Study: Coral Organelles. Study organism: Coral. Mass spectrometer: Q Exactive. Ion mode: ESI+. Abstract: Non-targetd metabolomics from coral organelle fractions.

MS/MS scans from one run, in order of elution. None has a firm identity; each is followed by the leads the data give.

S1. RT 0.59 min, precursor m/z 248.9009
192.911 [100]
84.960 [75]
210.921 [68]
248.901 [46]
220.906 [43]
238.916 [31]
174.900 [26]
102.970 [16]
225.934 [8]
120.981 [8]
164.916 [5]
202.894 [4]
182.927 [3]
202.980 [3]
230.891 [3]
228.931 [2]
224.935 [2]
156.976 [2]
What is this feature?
Likely inorganic or metal-containing ion. Confidence 0.80.

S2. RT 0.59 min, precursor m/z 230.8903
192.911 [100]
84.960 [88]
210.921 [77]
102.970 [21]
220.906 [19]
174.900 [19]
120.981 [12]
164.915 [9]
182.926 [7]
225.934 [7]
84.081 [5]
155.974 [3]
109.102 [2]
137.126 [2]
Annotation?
Likely inorganic or metal-containing ion. Confidence 0.80.

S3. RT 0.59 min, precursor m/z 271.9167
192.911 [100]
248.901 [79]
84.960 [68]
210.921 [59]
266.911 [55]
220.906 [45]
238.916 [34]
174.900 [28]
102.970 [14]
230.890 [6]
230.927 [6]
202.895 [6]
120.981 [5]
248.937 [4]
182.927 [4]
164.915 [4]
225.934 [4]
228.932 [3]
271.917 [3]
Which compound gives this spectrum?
Likely inorganic or metal-containing ion. Confidence 0.80.

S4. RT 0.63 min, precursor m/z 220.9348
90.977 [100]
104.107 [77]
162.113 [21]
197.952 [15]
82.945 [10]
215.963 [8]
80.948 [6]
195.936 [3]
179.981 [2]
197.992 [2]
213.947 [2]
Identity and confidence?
Unknown.

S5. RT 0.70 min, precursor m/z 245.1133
245.113 [100] C10H17N2O5+ (precursor)
186.100 [20]
230.090 [13] C9H14N2O5+•
112.051 [7]
113.054 [4]
209.092 [4] C10H13N2O3+ (loss of 2 H2O)
199.107 [2] C9H15N2O3+ (loss of CH2O2)
137.071 [2]
197.092 [1] C9H13N2O3+ (loss of CH4O2)
151.086 [1] C8H11N2O+ (loss of C2H6O4)
184.084 [1]
227.103 [1] C10H15N2O4+ (loss of H2O)
170.081 [1] C8H12NO3+ (piece *C1=C(OC)C(=N)CC(O)(CO)C1)
150.079 [1]
163.087 [1] C9H11N2O+ (loss of CH6O4)
118.086 [1] C5H12NO2+ (loss of C5H5NO3)
84.081 [1]
168.090 [1]
221.903 [1]
113.048 [1]
221.932 [1]
Which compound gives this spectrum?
[M+H]+ of C10H16N2O5, probably Palythine, COC1=C(NCC(=O)O)CC(O)(CO)CC1=N. Class: Carboxylic acids and derivatives. Confidence 0.77.
Chance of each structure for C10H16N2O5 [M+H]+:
- Palythine, COC1=C(NCC(=O)O)CC(O)(CO)CC1=N: 0.77
- something else: 0.23

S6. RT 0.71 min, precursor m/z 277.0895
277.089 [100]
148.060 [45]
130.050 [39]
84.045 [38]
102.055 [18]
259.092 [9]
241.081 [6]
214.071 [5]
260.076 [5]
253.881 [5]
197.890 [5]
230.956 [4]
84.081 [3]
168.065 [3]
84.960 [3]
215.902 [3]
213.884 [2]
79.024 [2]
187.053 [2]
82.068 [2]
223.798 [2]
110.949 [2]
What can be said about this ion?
By mass alone: 168.065 C8H10NO3+, 130.050 C5H8NO3+, 102.055 C4H8NO2+, 84.081 C5H10N+, 84.045 C4H6NO+. Often a marker: 84.045 (glutamate or glutamine fragment); isomers are possible.

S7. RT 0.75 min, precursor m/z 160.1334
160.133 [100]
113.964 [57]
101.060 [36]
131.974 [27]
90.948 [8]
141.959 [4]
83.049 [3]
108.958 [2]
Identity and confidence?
Ion formula probably C8H18NO2+.

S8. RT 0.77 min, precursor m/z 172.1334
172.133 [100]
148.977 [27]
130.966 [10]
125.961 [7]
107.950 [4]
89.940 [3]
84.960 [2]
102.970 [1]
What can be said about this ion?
Composition C9H18NO2+; not identified further.

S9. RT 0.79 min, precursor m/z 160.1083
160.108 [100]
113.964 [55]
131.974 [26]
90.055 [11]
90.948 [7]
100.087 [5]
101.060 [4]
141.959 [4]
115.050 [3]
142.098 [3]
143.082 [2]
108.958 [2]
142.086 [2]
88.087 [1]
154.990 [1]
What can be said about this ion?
Likely inorganic or metal-containing ion. Confidence 0.80.

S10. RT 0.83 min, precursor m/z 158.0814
100.039 [100] C4H6NO2+ (loss of C3H6O)
125.003 [30]
126.055 [29] C6H8NO2+ (loss of CH4O)
106.992 [13]
97.008 [13]
158.081 [13] C7H12NO3+ (precursor)
78.997 [3]
111.968 [3]
Annotation?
Ion formula probably C7H12NO3+. This spectrum alone may not be enough to confirm it. Confidence 0.83.

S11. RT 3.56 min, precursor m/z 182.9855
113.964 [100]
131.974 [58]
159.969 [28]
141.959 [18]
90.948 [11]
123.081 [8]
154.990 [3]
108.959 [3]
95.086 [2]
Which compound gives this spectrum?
Likely inorganic or metal-containing ion. Confidence 0.80.

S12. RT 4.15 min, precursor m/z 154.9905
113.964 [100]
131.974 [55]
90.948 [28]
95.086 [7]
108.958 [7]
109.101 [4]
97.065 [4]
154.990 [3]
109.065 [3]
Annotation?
Reads as iron adduct ion (FeC4H7N2O+). Confidence 0.92.

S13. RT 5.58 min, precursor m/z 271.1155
271.116 [100] C11H20NaO6+ (precursor)
197.079 [54] C8H14NaO4+ (loss of C3H6O2)
123.042 [38]
137.057 [17]
80.948 [14]
125.021 [11] C4H6NaO3+ (loss of C7H14O3)
97.065 [10] C6H9O+ (loss of C5H11NaO5)
123.080 [10]
83.011 [8] C2H4NaO2+ (loss of C9H16O4)
115.075 [7] C6H11O2+ (loss of C5H9NaO4)
99.045 [7] C5H7O2+ (loss of C6H13NaO4)
82.945 [7]
81.014 [7]
107.085 [7] C8H11+ (loss of C3H9NaO6)
101.060 [6] C5H9O2+ (loss of C6H11NaO4)
Identity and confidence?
Ion formula probably C11H20NaO6+. Confidence 0.52.

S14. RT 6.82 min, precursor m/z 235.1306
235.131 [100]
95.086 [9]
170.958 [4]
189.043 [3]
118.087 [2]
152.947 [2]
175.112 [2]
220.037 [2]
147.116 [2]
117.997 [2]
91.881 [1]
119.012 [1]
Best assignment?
Ion formula probably C12H20NaO3+. May be an in-source fragment.

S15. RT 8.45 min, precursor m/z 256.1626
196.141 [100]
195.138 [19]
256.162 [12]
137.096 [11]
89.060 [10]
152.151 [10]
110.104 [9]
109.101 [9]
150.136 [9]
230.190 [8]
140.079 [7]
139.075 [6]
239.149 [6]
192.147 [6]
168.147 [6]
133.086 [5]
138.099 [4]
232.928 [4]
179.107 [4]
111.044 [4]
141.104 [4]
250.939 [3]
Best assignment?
Composition C14H23O4+; not identified further. The selected precursor is its M+1 isotope peak.
